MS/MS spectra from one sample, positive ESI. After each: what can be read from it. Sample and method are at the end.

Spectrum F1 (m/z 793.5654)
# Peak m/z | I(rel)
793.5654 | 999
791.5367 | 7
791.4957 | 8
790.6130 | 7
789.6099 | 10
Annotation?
Best ion formula, uncertain: C40H82NaO13+. Another ion of the same compound would help confirm this. Eluted at 7.6 min.

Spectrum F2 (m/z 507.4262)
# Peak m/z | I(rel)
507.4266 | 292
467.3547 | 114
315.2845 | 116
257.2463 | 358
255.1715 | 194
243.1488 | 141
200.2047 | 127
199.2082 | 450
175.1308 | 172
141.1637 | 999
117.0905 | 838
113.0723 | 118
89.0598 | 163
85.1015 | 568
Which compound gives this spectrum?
C28H59O7+; most likely C28H58O7 as [M+H]+. No structure assigned. Class: Organooxygen compounds. A better scan would help confirm this. Estimated probability 0.71. Eluted at 7.6 min.

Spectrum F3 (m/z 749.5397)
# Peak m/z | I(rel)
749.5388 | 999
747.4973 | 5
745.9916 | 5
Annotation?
Best ion formula, uncertain: C38H78NaO12+. Another ion of the same compound would help confirm this. Eluted at 7.6 min.

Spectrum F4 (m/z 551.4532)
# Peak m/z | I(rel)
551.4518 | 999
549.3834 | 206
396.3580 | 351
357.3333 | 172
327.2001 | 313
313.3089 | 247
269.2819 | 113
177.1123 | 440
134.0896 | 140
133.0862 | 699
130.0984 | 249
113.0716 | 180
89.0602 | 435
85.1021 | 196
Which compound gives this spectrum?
C30H63O8+; most likely C30H62O8 as [M+H]+. No structure assigned. A better scan would help confirm this. Estimated probability 0.87. Eluted at 7.7 min.
Candidates for C30H62O8 [M+H]+, with the chance of each: CCCCCCCCCCCCCCCCOCCOCCOCCOCCOCCOCCOCCO 0.28; none of these 0.72

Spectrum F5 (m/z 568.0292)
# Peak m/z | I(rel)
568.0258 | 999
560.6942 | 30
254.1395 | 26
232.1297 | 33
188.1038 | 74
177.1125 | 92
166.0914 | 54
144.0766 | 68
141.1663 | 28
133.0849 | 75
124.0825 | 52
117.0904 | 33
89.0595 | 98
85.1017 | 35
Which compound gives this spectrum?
Fragments with one fitting formula: 144.0766 C5H10N3O2+, 89.0595 C4H9O2+, 85.1017 C6H13+. No formula scored well. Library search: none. Eluted at 7.8 min.

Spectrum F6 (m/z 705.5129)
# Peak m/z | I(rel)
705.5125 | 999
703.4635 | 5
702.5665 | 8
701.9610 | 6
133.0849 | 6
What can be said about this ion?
Best ion formula, uncertain: C36H74NaO11+. Another ion of the same compound would help confirm this. Eluted at 7.7 min.

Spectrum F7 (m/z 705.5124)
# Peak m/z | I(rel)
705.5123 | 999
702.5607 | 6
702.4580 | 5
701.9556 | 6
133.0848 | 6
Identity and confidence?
Best ion formula, uncertain: C36H74NaO11+. Another ion of the same compound would help confirm this. Eluted at 7.7 min.

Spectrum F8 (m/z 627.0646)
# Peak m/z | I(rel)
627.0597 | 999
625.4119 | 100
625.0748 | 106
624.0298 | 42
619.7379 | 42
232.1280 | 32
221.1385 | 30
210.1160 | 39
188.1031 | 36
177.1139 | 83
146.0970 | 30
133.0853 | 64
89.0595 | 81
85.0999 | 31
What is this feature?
Fragments with one fitting formula: 146.0970 C10H12N+, 89.0595 C4H9O2+. No formula scored well. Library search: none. Eluted at 7.7 min.

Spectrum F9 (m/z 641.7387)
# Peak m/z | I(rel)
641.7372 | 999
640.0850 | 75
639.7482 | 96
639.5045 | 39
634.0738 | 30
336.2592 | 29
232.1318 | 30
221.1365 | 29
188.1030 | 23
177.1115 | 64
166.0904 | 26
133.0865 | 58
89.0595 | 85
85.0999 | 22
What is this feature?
Fragments with one fitting formula: 133.0865 C6H13O3+, 89.0595 C4H9O2+. No formula scored well. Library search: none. Eluted at 7.7 min.

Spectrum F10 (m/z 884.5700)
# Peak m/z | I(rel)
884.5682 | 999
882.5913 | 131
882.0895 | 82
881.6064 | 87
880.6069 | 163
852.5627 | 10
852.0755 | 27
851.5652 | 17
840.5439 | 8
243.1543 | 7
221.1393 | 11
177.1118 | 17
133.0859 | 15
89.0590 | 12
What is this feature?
Fragments with one fitting formula: 133.0859 C6H13O3+, 89.0590 C4H9O2+. No formula scored well. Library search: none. Eluted at 7.8 min.

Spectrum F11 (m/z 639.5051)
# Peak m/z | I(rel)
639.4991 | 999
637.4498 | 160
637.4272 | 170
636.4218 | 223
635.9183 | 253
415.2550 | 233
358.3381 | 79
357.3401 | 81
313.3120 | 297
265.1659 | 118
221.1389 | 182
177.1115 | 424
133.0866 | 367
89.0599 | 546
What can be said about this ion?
Fragments with one fitting formula: 133.0866 C6H13O3+, 89.0599 C4H9O2+. No formula scored well. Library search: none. Eluted at 7.7 min.

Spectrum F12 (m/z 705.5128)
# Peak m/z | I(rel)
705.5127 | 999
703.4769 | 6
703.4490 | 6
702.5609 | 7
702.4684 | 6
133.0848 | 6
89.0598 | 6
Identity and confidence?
Best ion formula, uncertain: C36H74NaO11+. Another ion of the same compound would help confirm this. Eluted at 7.6 min.

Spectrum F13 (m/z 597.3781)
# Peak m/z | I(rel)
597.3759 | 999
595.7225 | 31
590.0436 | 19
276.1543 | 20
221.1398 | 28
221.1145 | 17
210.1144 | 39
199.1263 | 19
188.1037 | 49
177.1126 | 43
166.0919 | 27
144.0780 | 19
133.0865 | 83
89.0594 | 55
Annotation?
Fragments with one fitting formula: 133.0865 C6H13O3+, 89.0594 C4H9O2+. No formula scored well. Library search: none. Eluted at 7.8 min.

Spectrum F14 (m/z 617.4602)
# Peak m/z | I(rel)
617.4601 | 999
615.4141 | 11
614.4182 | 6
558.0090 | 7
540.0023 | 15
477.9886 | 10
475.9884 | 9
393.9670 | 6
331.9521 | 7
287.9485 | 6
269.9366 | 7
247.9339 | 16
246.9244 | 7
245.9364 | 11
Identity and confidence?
Best ion formula, uncertain: C32H66NaO9+. Another ion of the same compound would help confirm this. Eluted at 7.7 min.

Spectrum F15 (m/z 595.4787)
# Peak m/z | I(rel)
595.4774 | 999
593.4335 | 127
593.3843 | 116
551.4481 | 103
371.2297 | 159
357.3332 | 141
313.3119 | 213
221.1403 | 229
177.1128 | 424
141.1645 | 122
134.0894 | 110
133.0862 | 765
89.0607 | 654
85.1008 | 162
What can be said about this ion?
C32H67O9+; most likely C32H66O9 as [M+H]+. No structure assigned. A better scan would help confirm this. Estimated probability 0.76. Eluted at 7.7 min.
Candidates for C32H66O9 [M+H]+, with the chance of each: CCCCCCCCCCCCCCCCOCCOCCOCCOCCOCCOCCOCCOCCO 0.31; CC(C)(C)OCCCCCCCCCCCCCCOCCOCCOCCOCCOCCOCCOCCO 0.04; none of these 0.65
